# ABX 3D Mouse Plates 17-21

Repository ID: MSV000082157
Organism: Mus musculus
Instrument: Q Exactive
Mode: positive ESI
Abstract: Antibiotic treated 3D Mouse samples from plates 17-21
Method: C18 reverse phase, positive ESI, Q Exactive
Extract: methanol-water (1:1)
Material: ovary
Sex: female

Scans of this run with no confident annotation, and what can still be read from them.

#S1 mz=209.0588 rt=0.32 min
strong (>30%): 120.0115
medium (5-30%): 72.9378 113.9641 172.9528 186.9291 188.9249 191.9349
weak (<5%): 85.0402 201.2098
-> [M+H]+ of C6H12N2O4S, probably Lanthionine, NC(CSCC(N)C(=O)O)C(=O)O. Class: Carboxylic acids and derivatives.
Assigned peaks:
  m/z 120.0115 C3H6NO2S+ loss of C3H7NO2
  m/z 113.9641 C3NO2S+ loss of C3H13NO2
Ranked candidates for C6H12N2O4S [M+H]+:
  Lanthionine, NC(CSCC(N)C(=O)O)C(=O)O (0.73)
  something else (0.27)

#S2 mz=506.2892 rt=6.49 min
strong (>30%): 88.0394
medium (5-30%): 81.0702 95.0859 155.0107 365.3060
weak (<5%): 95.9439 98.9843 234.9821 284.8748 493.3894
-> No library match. Candidate ion formulas, none certain: C24H45NO8P+, score 0.17.

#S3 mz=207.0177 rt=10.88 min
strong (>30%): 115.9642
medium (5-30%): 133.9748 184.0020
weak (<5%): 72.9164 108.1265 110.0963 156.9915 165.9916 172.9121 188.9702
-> Reads as inorganic or metal-containing ion.

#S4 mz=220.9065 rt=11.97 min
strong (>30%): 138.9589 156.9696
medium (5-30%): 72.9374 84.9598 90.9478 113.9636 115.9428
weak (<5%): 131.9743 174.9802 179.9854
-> Reads as inorganic or metal-containing ion.
